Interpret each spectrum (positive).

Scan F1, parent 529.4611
147.0442   21 C9H7O2+, 165.0547   100 C9H9O3+, 175.1119   5 C12H15O+, 203.1067   21 C13H15O2+, 221.1172   79 C13H17O3+, 259.1695   49 C17H23O2+
Assignment: [M+H]+ of C35H60O3; a weak lead is CCCCCCCCCCCCCCCCCCOC(=O)C=Cc1cc(C(C)(C)C)c(O)c(C(C)(C)C)c1 or something close to it. Class: Fatty Acyls. Retention 3820 s.
Structure candidates for C35H60O3 [M+H]+, most likely first: CCCCCCCCCCCCCCCCCCOC(=O)C=Cc1cc(C(C)(C)C)c(O)c(C(C)(C)C)c1: 0.70 | something else: 0.30

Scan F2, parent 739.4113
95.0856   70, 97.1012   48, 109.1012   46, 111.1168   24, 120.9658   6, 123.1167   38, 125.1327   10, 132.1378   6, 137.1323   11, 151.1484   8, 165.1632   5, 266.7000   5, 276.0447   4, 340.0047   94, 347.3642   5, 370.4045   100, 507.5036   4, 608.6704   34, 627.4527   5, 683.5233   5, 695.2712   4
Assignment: Low-mass fragments fit 151.1484 C11H19+, 137.1323 C10H17+, 132.1378 C7H18NO+, 125.1327 C9H17+, 123.1167 C9H15+, 111.1168 C8H15+, 109.1012 C8H13+, 97.1012 C7H13+, 95.0856 C7H11+. No formula scored well. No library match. Retention 3821 s.

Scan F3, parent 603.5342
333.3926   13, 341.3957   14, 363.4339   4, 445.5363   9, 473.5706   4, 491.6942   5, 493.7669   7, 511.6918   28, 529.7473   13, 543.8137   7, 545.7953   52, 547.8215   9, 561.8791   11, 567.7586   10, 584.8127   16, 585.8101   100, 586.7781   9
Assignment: Composition C39H71O4+; not identified further. This scan alone may not settle the call. Retention 3823 s.

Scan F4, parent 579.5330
95.0856   39 C7H11+, 97.1012   18 C7H13+, 109.1012   29 C8H13+, 111.1168   9 C8H15+, 123.1168   17 C9H15+, 125.1324   3 C9H17+, 137.1324   9 C10H17+, 151.1480   4 C11H19+, 165.1636   2 C12H21+, 221.2260   2 C16H29+, 239.2367   13 C16H31O+, 249.2571   2 C18H33+, 267.2680   8 C18H35O+, 579.5338   100 C37H71O4+ precursor
Assignment: Tentative composition C37H71O4+. Retention 3826 s.

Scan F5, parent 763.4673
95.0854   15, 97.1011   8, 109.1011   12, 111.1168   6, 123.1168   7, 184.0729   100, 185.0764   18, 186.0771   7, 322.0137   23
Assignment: Low-mass fragments fit 123.1168 C9H15+, 111.1168 C8H15+, 109.1011 C8H13+, 97.1011 C7H13+, 95.0854 C7H11+. No formula scored well. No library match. Retention 3830 s.

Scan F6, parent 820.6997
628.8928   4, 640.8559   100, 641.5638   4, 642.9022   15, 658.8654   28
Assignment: Composition C50H94NO7+; not identified further. This scan alone may not settle the call. Much of the strong signal is not assigned to this ion. Retention 3832 s.

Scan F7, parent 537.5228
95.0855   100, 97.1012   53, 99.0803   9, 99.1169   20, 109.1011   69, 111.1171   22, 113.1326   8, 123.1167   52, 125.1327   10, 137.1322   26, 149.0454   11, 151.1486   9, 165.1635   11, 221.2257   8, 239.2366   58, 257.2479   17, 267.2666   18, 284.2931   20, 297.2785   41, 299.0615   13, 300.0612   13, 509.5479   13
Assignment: Formula candidates: C35H69O3+, score 0.64. Top candidate: [M+H]+ of C35H68O3. If C35H69O3+: main product ions: 297.2785 C19H37O2+, 267.2666 C18H35O+, 257.2479 C16H33O2+, 239.2366 C16H31O+, 221.2257 C16H29+, 165.1635 C12H21+, 151.1486 C11H19+, 137.1322 C10H17+, 125.1327 C9H17+, 123.1167 C9H15+, 113.1326 C8H17+, 111.1171 C8H15+, 109.1011 C8H13+, 99.1169 C7H15+, 99.0803 C6H11O+, 97.1012 C7H13+, 95.0855 C7H11+. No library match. Retention 3832 s.

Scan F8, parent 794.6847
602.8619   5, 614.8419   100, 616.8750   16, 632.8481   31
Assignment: Composition C48H92NO7+; not identified further. This scan alone may not settle the call. Much of the strong signal is not assigned to this ion. Retention 3836 s.

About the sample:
Sample origin: Homo sapiens
MS platform: LTQ Orbitrap Velos
Treatment: mock infection
Material: primary human airway epithelial cells
Time: 48 h
Method: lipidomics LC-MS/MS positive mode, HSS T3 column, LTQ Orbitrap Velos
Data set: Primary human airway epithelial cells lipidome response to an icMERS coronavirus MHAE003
Keywords: omics, lipidomics, MERS-CoV, CoronaMassKB
